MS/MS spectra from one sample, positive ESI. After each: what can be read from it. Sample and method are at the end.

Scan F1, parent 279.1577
#1 95.0851;0.28 (C7H11+)
#2 107.0848;0.11 (C8H11+)
#3 109.1007;0.25 (C8H13+)
#4 111.0795;0.07 (C7H11O+)
#5 121.1007;0.19 (C9H13+)
#6 123.0795;0.10 (C8H11O+)
#7 123.1164;0.16 (C9H15+)
#8 135.1156;0.14 (C10H15+)
#9 137.0958;0.11 (C9H13O+)
#10 137.1314;0.07 (C10H17+)
#11 139.1098;0.09
#12 149.0225;1.00 (C8H5O3+)
#13 149.1316;0.10 (C11H17+)
#14 161.1314;0.11 (C12H17+)
#15 193.1586;0.08 (C13H21O+ (C3H2O3 lost))
#16 201.0453;0.22
#17 219.0565;0.14
#18 261.2200;0.29
Best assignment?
C16H23O4+; most likely C16H22O4 as [M+H]+. No structure assigned. Estimated probability 0.95. Eluted at 1665 s.
Structure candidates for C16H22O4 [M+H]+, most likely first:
  Dibutyl phthalate, CCCCOC(=O)c1ccccc1C(=O)OCCCC: 0.20
  Diisobutyl phthalate, CC(C)COC(=O)c1ccccc1C(=O)OCC(C)C: 0.11
  MEHP, CCCCC(CC)COC(=O)c1ccccc1C(=O)O: 0.06
  Octyl hydrogen phthalate, CCCCCCCCOC(=O)c1ccccc1C(=O)O: 0.04
  something else: 0.59

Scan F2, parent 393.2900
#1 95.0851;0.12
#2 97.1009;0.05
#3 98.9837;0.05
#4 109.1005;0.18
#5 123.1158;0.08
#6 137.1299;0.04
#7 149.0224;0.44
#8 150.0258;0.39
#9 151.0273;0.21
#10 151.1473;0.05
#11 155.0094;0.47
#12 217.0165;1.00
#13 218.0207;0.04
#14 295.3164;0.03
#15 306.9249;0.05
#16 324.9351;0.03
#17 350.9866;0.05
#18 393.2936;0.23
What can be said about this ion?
Low-mass fragments fit 123.1158 C9H15+, 109.1005 C8H13+, 95.0851 C7H11+. Eluted at 1667 s.

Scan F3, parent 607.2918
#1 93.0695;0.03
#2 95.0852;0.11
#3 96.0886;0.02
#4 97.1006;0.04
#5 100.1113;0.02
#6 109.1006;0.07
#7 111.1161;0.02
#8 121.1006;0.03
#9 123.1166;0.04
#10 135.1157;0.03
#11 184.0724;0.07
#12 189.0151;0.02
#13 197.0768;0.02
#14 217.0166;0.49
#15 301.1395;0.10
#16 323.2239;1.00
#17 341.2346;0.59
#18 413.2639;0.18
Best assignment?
Low-mass fragments fit 109.1006 C8H13+, 95.0852 C7H11+. Eluted at 1674 s.

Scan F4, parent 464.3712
#1 95.0854;0.10 (C7H11+)
#2 97.0648;0.26 (C6H9O+)
#3 99.0441;0.27 (C5H7O2+)
#4 100.1116;1.00 (C6H14N+)
#5 106.8498;0.11
#6 109.1002;0.22 (C8H13+)
#7 113.0592;0.19 (C6H9O2+)
#8 121.9382;0.11
#9 123.0803;0.20 (C8H11O+)
#10 123.1153;0.14 (C9H15+)
#11 148.1763;0.10
#12 171.1366;0.31 (C10H19O2+)
#13 198.0056;0.24
#14 201.8302;0.11
#15 344.8824;0.10
What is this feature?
Tentative composition C28H50NO4+. This scan alone may not settle the call. Estimated probability 0.74. Eluted at 1675 s.

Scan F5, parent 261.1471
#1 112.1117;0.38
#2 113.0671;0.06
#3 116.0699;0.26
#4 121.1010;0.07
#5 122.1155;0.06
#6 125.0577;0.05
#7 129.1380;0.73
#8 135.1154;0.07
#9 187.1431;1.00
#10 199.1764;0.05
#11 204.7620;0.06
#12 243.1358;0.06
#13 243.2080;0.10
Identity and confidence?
Tentative composition C16H21O3+. The call may need more than this one scan. Eluted at 1681 s.

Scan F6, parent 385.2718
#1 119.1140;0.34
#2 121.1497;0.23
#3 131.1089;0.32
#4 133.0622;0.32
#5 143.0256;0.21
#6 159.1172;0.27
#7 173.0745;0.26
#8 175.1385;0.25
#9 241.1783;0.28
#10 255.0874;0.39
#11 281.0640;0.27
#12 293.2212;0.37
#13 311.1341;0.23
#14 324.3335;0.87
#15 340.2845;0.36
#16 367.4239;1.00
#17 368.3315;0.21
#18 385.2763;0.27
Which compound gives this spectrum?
Tentative composition C25H37O3+. This scan alone may not settle the call. Much of the strong signal is not assigned to this ion. Eluted at 1701 s.

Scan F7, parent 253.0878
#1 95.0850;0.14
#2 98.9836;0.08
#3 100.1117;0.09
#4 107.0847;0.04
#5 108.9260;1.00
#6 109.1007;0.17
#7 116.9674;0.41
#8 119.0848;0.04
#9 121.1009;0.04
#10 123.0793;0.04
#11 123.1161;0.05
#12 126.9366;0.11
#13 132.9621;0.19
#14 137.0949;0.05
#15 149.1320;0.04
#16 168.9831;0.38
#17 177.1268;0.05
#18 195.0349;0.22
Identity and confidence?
Low-mass fragments fit 109.1007 C8H13+, 95.0850 C7H11+. Eluted at 1708 s.

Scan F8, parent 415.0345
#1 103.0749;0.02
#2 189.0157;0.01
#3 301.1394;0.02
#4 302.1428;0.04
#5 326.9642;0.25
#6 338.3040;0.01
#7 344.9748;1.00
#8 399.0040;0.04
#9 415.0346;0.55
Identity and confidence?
Likely inorganic or metal-containing ion. Estimated probability 0.80. Eluted at 1744 s.

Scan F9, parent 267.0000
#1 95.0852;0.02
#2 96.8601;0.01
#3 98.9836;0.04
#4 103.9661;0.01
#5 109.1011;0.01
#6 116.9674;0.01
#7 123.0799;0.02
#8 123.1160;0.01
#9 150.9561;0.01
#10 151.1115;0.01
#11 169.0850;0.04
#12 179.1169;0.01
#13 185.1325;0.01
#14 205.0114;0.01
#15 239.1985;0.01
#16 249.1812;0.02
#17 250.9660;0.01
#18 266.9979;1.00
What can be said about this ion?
Unknown. Eluted at 1758 s.

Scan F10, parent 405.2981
#1 109.1009;0.06 (C8H13+)
#2 123.0784;0.06
#3 137.0956;0.05 (C9H13O+)
#4 149.0224;1.00 (C8H5O3+)
#5 240.2243;0.04
#6 268.9533;0.05
What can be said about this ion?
Tentative composition C25H41O4+. This scan alone may not settle the call. Estimated probability 0.66. Eluted at 1761 s.

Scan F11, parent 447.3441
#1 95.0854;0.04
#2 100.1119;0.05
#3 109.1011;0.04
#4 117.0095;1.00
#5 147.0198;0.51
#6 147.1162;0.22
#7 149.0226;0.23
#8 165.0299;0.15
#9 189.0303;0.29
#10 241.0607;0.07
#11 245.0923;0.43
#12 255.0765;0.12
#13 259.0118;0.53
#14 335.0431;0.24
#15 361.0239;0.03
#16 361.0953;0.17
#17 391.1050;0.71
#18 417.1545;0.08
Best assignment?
Tentative composition C28H47O4+. This ion alone may not settle the call. Eluted at 1795 s.

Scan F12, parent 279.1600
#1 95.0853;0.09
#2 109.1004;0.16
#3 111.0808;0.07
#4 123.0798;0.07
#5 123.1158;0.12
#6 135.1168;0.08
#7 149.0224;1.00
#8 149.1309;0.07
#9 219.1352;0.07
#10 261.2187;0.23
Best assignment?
Tentative formulas, best first: C13H27O4S+ (score 0.65, explains 74%). If right, neutral C13H26O4S, [M+H]+. Assuming C13H27O4S+: fragments: 149.1309 C11H17+, 135.1168 C10H15+, 123.1158 C9H15+, 123.0798 C8H11O+, 111.0808 C7H11O+, 109.1004 C8H13+, 95.0853 C7H11+. Eluted at 1810 s.

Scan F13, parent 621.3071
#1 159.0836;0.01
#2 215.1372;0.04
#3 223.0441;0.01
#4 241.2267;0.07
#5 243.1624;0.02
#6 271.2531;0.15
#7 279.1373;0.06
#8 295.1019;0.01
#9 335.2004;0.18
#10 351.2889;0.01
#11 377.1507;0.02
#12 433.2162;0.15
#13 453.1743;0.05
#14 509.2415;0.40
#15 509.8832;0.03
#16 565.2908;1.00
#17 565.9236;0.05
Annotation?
The ion is C33H51O7P2+. This scan alone may not settle the call. Eluted at 1816 s.

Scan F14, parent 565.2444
#1 159.0798;0.16 (C11H11O+)
#2 175.0149;0.04 (C6H8O4P+)
#3 193.0405;0.09
#4 213.1627;0.08 (C16H21+)
#5 215.1420;0.41 (C15H19O+)
#6 223.0509;0.74 (C11H12O3P+)
#7 231.0773;0.04 (C10H16O4P+)
#8 241.0614;0.10 (C11H14O4P+)
#9 243.1735;0.08 (C17H23O+)
#10 271.2047;0.48 (C19H27O+)
#11 279.1135;0.67 (C15H20O3P+)
#12 297.1241;0.08 (C15H22O4P+)
#13 335.1757;0.21 (C19H28O3P+)
#14 377.0900;0.22 (C15H23O7P2+)
#15 397.0592;0.13 (C17H19O7P2+)
#16 453.1209;0.61 (C21H27O7P2+)
#17 509.1831;1.00 (C25H35O7P2+ (C4H8 lost))
#18 565.2457;0.63 (C29H43O7P2+ precursor)
Best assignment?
Tentative composition C29H43O7P2+. Estimated probability 0.58. Eluted at 1821 s.

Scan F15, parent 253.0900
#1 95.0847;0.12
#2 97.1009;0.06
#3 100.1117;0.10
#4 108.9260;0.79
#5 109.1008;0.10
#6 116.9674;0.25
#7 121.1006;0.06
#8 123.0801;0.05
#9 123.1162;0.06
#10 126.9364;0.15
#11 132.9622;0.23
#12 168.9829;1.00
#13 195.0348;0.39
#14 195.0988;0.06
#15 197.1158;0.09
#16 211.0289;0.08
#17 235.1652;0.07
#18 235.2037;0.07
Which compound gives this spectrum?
Low-mass fragments fit 123.1162 C9H15+, 123.0801 C8H11O+, 121.1006 C9H13+, 109.1008 C8H13+, 97.1009 C7H13+, 95.0847 C7H11+. Eluted at 1866 s.

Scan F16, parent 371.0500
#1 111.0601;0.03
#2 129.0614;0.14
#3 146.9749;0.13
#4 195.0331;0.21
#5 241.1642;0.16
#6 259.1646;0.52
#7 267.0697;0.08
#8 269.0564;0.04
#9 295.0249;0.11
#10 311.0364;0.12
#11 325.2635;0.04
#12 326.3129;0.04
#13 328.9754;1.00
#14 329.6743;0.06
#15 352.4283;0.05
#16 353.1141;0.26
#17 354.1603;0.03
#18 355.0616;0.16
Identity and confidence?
Likely metal adduct ion. This scan alone may not settle the call. Estimated probability 0.63. Eluted at 1869 s.

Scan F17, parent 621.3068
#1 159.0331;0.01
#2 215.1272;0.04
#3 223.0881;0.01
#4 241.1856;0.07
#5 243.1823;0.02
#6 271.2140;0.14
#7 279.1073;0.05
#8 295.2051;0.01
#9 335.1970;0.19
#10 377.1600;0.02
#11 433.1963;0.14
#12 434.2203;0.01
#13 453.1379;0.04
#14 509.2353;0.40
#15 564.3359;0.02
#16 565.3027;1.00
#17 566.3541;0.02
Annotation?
The ion is C33H51O7P2+. This scan alone may not settle the call. Much of the strong signal is not assigned to this ion. Eluted at 1877 s.

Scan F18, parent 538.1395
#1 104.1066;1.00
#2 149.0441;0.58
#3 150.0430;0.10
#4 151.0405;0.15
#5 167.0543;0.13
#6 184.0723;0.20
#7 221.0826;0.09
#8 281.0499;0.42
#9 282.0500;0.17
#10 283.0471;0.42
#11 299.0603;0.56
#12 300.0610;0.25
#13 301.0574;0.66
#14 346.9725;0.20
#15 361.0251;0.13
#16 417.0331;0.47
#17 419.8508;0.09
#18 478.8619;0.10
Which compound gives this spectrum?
Low-mass fragments fit 104.1066 C5H14NO+. Commonly read as 104.1066 (choline), though other structures fit. Eluted at 1887 s.

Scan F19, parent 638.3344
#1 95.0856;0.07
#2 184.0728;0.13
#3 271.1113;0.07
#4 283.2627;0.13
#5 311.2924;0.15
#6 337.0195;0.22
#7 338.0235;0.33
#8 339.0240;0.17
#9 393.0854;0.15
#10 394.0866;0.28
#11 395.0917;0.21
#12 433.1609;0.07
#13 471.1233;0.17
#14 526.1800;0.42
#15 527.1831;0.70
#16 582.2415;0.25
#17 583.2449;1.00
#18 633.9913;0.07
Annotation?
Low-mass fragments fit 95.0856 C7H11+. Eluted at 1889 s.

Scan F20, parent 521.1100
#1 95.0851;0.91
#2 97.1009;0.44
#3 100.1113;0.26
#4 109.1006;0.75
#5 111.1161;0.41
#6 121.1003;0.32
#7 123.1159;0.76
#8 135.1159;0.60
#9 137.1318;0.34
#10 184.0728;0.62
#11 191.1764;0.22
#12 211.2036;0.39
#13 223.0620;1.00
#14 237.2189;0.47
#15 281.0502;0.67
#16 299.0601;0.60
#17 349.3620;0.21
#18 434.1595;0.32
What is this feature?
Low-mass fragments fit 137.1318 C10H17+, 135.1159 C10H15+, 123.1159 C9H15+, 121.1003 C9H13+, 111.1161 C8H15+, 109.1006 C8H13+, 100.1113 C6H14N+, 97.1009 C7H13+, 95.0851 C7H11+. Eluted at 1892 s.

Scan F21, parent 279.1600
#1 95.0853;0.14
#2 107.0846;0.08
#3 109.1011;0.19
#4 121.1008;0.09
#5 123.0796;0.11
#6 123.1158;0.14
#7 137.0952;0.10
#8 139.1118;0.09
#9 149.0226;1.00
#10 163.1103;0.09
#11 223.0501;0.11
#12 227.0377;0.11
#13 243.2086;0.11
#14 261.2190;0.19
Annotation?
Tentative formulas, best first: C13H27O4S+ (score 0.66, explains 74%). If right, neutral C13H26O4S, [M+H]+. Assuming C13H27O4S+: peaks explained: 163.1103 C11H15O+, 139.1118 C9H15O+, 137.0952 C9H13O+, 123.1158 C9H15+, 123.0796 C8H11O+, 121.1008 C9H13+, 109.1011 C8H13+, 107.0846 C8H11+, 95.0853 C7H11+. Eluted at 1899 s.

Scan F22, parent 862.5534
#1 95.0860;0.04 (C7H11+)
#2 109.1010;0.05 (C8H13+)
#3 110.0207;0.09 (C3H5NNaO2+)
#4 119.0392;0.04
#5 119.0837;0.04
#6 120.9656;0.39
#7 184.0722;0.22
#8 207.9969;1.00 (C3H8NNaO6P+)
#9 458.8443;0.04
#10 491.2498;0.09 (C25H41NaO6P+)
#11 563.7703;0.04
#12 569.8215;0.04
#13 665.9032;0.04
#14 677.5419;0.08
#15 679.4828;0.09
#16 737.8624;0.04
#17 775.5184;0.12 (C43H77NaO8P+ (C3H5NO2 lost))
#18 826.5530;0.04
Which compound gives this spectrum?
C46H82NNaO10P+; most likely C46H82NO10P as [M+Na]+. No structure assigned. This scan alone may not settle the call. Estimated probability 0.88. Eluted at 1915 s.

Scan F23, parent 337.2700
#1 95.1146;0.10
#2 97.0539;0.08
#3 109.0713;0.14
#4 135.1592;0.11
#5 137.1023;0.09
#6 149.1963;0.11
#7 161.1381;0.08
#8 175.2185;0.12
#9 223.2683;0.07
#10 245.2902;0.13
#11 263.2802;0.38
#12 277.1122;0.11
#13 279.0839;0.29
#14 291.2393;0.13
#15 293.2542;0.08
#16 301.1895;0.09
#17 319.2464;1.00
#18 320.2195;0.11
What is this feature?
The ion is C21H37O3+. This scan alone may not settle the call. Much of the strong signal is not assigned to this ion. Eluted at 1918 s.

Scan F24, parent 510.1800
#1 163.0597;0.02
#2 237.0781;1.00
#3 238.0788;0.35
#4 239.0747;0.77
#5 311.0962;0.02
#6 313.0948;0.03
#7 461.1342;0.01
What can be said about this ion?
Tentative formulas, best first: C21H36NO9S2+ (score 0.13, explains 97%). Eluted at 1934 s.

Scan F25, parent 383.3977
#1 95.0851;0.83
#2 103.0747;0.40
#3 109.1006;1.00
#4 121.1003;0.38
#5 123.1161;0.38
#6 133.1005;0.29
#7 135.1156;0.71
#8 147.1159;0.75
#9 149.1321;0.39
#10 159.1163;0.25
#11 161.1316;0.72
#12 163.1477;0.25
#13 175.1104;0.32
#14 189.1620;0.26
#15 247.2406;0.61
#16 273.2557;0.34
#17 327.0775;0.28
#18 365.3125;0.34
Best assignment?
Low-mass fragments fit 163.1477 C12H19+, 161.1316 C12H17+, 159.1163 C12H15+, 149.1321 C11H17+, 147.1159 C11H15+, 135.1156 C10H15+, 133.1005 C10H13+, 123.1161 C9H15+, 121.1003 C9H13+, 109.1006 C8H13+, 95.0851 C7H11+. Tentative formulas, best first: C24H51N2O+ (score 0.33, explains 69%). Eluted at 1945 s.

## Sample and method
Source: Mus musculus
MS platform: LTQ Orbitrap Velos
Preparation in this study: MPLEx chloroform/methanol extraction of homogenized lung; lipid (organic) phase analyzed by LC-MS/MS on LTQ Orbitrap Velos, positive mode.
Time: 7 days
Material: lung
Method: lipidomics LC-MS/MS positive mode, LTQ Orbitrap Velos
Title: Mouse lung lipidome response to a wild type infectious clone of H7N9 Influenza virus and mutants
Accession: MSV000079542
